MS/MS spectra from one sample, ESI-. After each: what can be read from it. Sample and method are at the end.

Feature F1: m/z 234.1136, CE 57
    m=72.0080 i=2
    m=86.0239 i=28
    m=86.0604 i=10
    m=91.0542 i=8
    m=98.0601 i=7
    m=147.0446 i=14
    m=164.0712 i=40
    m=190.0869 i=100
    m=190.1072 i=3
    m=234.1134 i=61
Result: [M-H]- of C13H17NO3, probably Phe-C4:0, CCCC(=O)NC(Cc1ccccc1)C(=O)O. Likely class: Carboxylic acids and derivatives. The spectrum may be mixed. Elutes at 31 s.
Possible structures for C13H17NO3 [M-H]- (probability): Phe-C4:0, CCCC(=O)NC(Cc1ccccc1)C(=O)O 0.75; 2-(2-methylpropanoylamino)-3-phenylpropanoic acid, CC(C)C(=O)NC(Cc1ccccc1)C(=O)O 0.10; not listed 0.15
Annotated peaks: m/z 86.0239 C3H4NO2-; m/z 86.0604 C4H8NO- from *NC(=O)CCC; m/z 91.0542 C7H7- from *Cc1ccccc1; m/z 98.0601 C5H8NO-; m/z 147.0446 C9H7O2- from *C(Cc1ccccc1)C(=O)O; m/z 164.0712 C9H10NO2- from *NC(Cc1ccccc1)C(=O)O; m/z 190.0869 C11H12NO2-; m/z 234.1134 C13H16NO3- precursor

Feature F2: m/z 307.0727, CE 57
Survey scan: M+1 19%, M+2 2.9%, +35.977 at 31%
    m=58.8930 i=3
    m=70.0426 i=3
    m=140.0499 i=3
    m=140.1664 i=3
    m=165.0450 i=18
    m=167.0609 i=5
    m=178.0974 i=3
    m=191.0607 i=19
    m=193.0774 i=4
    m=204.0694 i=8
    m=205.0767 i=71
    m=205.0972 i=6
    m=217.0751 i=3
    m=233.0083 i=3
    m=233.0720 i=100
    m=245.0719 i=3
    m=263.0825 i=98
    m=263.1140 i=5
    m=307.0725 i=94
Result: [M-H]- of C17H12N2O4, probably Flazin, O=C(O)c1cc2c([nH]c3ccccc32)c(-c2ccc(CO)o2)n1. Elutes at 31 s.
Possible structures for C17H12N2O4 [M-H]- (probability): Flazin, O=C(O)c1cc2c([nH]c3ccccc32)c(-c2ccc(CO)o2)n1 0.75; not listed 0.25
Annotated peaks: m/z 167.0609 C11H7N2-; m/z 191.0607 C13H7N2-; m/z 205.0767 C14H9N2-; m/z 233.0720 C15H9N2O-; m/z 263.0825 C16H11N2O2-; m/z 307.0725 C17H11N2O4- precursor

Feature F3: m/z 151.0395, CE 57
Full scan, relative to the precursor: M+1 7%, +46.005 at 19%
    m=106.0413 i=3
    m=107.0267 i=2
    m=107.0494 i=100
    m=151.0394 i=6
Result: Likely formula C8H8O3 ([M-H]-, ion C8H7O3-). Elutes at 31 s.
Possible structures for C8H8O3 [M-H]- (probability): 4-hydroxy-3-methylbenzoic acid, Cc1cc(C(=O)O)ccc1O 0.28; 3-Methylsalicylic acid, Cc1cccc(C(=O)O)c1O 0.06; 2-Hydroxyphenylacetic acid, O=C(O)Cc1ccccc1O 0.06; 6-Methylsalicylic acid, Cc1cccc(O)c1C(=O)O 0.05; 5-Methylsalicylic acid, Cc1ccc(O)c(C(=O)O)c1 0.05; not listed 0.50
Annotated peaks: m/z 107.0494 C7H7O-; m/z 151.0394 C8H7O3- precursor

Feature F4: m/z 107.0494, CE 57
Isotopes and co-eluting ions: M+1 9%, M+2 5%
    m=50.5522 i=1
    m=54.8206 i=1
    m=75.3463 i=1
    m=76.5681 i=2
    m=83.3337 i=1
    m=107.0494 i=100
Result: Tentative composition C7H7O-. Possibly formed in the source. Elutes at 32 s.

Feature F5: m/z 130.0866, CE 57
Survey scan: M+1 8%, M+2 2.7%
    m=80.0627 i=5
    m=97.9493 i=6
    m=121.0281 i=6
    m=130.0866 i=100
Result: Tentative composition C6H12NO2-. Elutes at 32 s.

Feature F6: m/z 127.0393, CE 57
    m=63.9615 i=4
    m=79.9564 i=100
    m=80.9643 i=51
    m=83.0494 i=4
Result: Likely inorganic or metal-containing ion. The spectrum may be mixed. Elutes at 32 s.

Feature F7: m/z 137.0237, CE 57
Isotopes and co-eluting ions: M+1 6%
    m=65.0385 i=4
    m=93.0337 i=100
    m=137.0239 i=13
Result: [M-H]- of C7H6O3; best candidate, uncertain: Salicylic acid, O=C(O)c1ccccc1O. Elutes at 32 s.
Possible structures for C7H6O3 [M-H]- (probability): Salicylic acid, O=C(O)c1ccccc1O 0.54; 4-Hydroxybenzoic acid, O=C(O)c1ccc(O)cc1 0.13; 5-oxocyclohexa-1,3-diene-1-carboxylic acid, O=C1C=CC=C(C(=O)O)C1 0.04; not listed 0.29
Annotated peaks: m/z 93.0337 C6H5O-; m/z 137.0239 C7H5O3- precursor

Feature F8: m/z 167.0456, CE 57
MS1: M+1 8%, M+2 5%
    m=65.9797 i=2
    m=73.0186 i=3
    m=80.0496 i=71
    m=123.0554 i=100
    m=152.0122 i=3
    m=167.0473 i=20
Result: Likely formula C7H8N2O3 ([M-H]-, ion C7H7N2O3-). Elutes at 33 s.
Annotated peaks: m/z 80.0496 C5H6N-; m/z 123.0554 C6H7N2O-

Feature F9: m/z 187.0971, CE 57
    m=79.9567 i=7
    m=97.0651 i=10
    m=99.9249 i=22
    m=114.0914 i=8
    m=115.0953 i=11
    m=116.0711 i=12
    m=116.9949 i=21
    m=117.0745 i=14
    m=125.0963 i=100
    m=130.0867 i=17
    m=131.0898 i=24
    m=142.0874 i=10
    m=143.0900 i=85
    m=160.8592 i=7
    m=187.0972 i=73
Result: [M-H]- of C9H16O4, probably Azelaic acid, O=C(O)CCCCCCCC(=O)O. The spectrum may be mixed. Elutes at 33 s.

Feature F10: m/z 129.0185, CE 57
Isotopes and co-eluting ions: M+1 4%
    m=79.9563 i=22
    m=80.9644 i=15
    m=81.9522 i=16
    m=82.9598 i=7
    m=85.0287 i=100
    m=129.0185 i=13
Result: Likely formula C5H6O4 ([M-H]-, ion C5H5O4-). Elutes at 33 s.
Possible structures for C5H6O4 [M-H]- (probability): Citraconic acid, CC(=CC(=O)O)C(=O)O 0.11; Itaconic acid, C=C(CC(=O)O)C(=O)O 0.07; 2-(4-oxooxetan-2-yl)acetic acid, O=C(O)CC1CC(=O)O1 0.05; 3-acetyloxirane-2-carboxylic acid, CC(=O)C1OC1C(=O)O 0.03; not listed 0.74
Annotated peaks: m/z 85.0287 C4H5O2-; m/z 129.0185 C5H5O4- precursor

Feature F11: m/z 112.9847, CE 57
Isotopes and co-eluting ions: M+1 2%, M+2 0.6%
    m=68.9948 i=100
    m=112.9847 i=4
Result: [M-H]- of C2HF3O2, probably Trifluoroacetic acid, O=C(O)C(F)(F)F. Likely class: Carboxylic acids and derivatives. A better scan would help confirm this. Elutes at 33 s.
Possible structures for C2HF3O2 [M-H]- (probability): Trifluoroacetic acid, O=C(O)C(F)(F)F 0.78; not listed 0.22
Annotated peaks: m/z 68.9948 CF3-; m/z 112.9847 C2F3O2- precursor

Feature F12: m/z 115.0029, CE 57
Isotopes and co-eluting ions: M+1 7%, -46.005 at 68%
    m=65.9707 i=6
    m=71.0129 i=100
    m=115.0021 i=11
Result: Composition C4H3O4-; not identified further. A better scan would help confirm this. Elutes at 33 s.
Annotated peaks: m/z 71.0129 C3H3O2-; m/z 115.0021 C4H3O4- precursor

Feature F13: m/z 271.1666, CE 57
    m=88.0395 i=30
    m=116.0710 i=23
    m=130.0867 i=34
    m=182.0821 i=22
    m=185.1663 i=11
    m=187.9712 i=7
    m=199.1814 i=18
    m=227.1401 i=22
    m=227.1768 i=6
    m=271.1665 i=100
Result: Tentative composition C13H23N2O4-. The spectrum may be mixed. Elutes at 34 s.
Possible structures for C13H24N2O4 [M-H]- (probability): CC(=O)NC(C(=O)NC(CC(C)C)C(=O)O)C(C)C 0.07; CC(=O)NC(CC(C)C)C(=O)NC(C(=O)O)C(C)C 0.05; not listed 0.88
Annotated peaks: m/z 88.0395 C3H6NO2-; m/z 116.0710 C5H10NO2-; m/z 130.0867 C6H12NO2-; m/z 182.0821 C9H12NO3-; m/z 199.1814 C11H23N2O-; m/z 227.1401 C11H19N2O3-; m/z 271.1665 C13H23N2O4- precursor

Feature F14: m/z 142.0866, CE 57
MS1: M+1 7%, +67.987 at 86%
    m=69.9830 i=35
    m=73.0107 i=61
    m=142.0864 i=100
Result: Composition C7H12NO2-; not identified further. A better scan would help confirm this. Elutes at 34 s.

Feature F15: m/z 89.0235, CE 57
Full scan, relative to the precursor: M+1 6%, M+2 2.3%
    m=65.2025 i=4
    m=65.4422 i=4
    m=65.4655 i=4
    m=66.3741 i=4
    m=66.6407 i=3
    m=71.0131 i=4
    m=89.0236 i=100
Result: Composition C3H5O3-; not identified further. A better scan would help confirm this. Elutes at 35 s.

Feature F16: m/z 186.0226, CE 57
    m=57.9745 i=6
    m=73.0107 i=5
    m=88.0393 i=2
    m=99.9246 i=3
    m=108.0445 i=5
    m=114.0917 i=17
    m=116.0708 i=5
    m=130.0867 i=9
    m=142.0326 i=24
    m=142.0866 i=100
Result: Tentative composition C7H8NO3S-. Some main peaks are unassigned, so the spectrum may be mixed. The spectrum may be mixed. Elutes at 35 s.

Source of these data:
Mass spectrometer: Thermo Q Exactive HF hybrid Orbitrap
Study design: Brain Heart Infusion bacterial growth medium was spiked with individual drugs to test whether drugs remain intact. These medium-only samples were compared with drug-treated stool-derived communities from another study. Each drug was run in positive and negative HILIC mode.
Medium: Brain Heart Infusion
Material: bacterial growth medium
Run type: medium control
Dose: 20 µM
Run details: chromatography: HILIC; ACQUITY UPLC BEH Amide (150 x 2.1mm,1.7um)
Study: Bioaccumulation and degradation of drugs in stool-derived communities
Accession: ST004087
